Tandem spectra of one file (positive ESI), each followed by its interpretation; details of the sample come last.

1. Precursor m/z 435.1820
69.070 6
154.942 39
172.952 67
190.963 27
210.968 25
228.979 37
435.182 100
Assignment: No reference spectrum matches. Ranked ion formulas (unconfirmed): C21H32NaO6S+ 0.09. Low-mass fragments fit 69.070 C5H9+. Observed at 354 s.

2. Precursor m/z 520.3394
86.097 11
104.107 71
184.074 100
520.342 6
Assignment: A weak lead: LPC 18:2, C26H50NO7P, [M+H]+. Observed at 364 s.
Assigned peaks: 520.342 = precursor; 184.074 = C5H15NO4P+; 104.107 = C5H14NO+; 86.097 = C5H12N+

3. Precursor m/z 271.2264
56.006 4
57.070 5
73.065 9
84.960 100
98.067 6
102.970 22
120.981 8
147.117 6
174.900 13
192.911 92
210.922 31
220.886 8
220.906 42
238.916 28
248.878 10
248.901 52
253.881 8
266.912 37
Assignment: Reads as inorganic or metal-containing ion. Observed at 385 s.

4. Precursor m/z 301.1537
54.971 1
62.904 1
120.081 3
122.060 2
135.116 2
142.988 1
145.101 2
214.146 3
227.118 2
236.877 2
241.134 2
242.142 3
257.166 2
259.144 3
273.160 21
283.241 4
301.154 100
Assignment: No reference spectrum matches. Ranked ion formulas (unconfirmed): C17H21N2O3+ 0.76. If right, neutral C17H20N2O3, [M+H]+. If C17H21N2O3+: peaks explained: 273.160 C16H21N2O2+, 259.144 C15H19N2O2+, 257.166 C16H21N2O+, 241.134 C15H17N2O+, 227.118 C14H15N2O+, 145.101 C11H13+, 135.116 C10H15+, 122.060 C7H8NO+, 120.081 C8H10N+. Mass differences fit CO to 273.160, C2H2O to 259.144. Observed at 392 s.

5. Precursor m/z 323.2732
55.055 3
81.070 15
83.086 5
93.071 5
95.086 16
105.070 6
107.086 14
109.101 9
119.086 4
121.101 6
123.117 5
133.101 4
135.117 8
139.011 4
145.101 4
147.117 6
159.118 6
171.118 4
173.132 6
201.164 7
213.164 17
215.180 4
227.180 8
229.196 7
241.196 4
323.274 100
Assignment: Best ion formula, uncertain: C24H35+. Observed at 392 s.
Assigned peaks: 323.274 = precursor; 241.196 = C18H25+ (loss of C6H10); 229.196 = C17H25+ (loss of C7H10); 227.180 = C17H23+ (loss of C7H12); 215.180 = C16H23+ (loss of C8H12); 213.164 = C16H21+ (loss of C8H14); 201.164 = C15H21+ (loss of C9H14); 173.132 = C13H17+ (loss of C11H18); 159.118 = C12H15+ (loss of C12H20); 147.117 = C11H15+ (loss of C13H20); 145.101 = C11H13+ (loss of C13H22); 135.117 = C10H15+ (loss of C14H20); 133.101 = C10H13+ (loss of C14H22); 123.117 = C9H15+; 121.101 = C9H13+; 119.086 = C9H11+; 109.101 = C8H13+; 107.086 = C8H11+; 105.070 = C8H9+; 95.086 = C7H11+; 93.071 = C7H9+; 83.086 = C6H11+; 81.070 = C6H9+; 55.055 = C4H7+

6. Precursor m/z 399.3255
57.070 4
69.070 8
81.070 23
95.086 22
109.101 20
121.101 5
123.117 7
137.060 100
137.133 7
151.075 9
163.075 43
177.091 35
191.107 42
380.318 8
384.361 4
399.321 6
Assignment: Likely formula C27H42O2 ([M+H]+, ion C27H43O2+). Likely class: Prenol lipids. Observed at 390 s.
Candidates for C27H42O2 [M+H]+, with the chance of each: CC(C)=CCCC(C)=CCCC(C)CCCC1(C)CCc2cc(O)cc(C)c2O1 30%; not listed 70%
Assigned peaks: 399.321 = precursor; 191.107 = C12H15O2+; 177.091 = C11H13O2+; 163.075 = C10H11O2+; 151.075 = C9H11O2+; 137.133 = C10H17+; 137.060 = C8H9O2+; 123.117 = C9H15+; 121.101 = C9H13+; 109.101 = C8H13+; 95.086 = C7H11+; 81.070 = C6H9+; 69.070 = C5H9+; 57.070 = C4H9+

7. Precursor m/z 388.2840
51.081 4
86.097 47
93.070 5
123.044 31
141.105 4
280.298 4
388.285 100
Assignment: Best ion formula, uncertain: C24H38NO3+. Observed at 398 s.
Candidates for C24H37NO3 [M+H]+, with the chance of each: CC12CCC3C(CC4OC45CC4OC4CC35C)C1CC(N1CCCCC1)C2O 11%; not listed 89%
Assigned peaks: 388.285 = precursor; 123.044 = C7H7O2+; 93.070 = C7H9+; 86.097 = C5H12N+

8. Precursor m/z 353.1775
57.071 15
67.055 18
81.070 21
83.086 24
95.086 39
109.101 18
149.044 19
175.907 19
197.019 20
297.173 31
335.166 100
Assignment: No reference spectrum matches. No confident formula. Mass differences fit H2O to 335.166. Low-mass fragments fit 109.101 C8H13+, 95.086 C7H11+, 83.086 C6H11+, 81.070 C6H9+, 67.055 C5H7+, 57.071 C4H9+. Observed at 396 s.

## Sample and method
Source: Homo sapiens
MS platform: Q Exactive
Material: feces
Method: C18 RP-UHPLC Q Exactive positive
Title: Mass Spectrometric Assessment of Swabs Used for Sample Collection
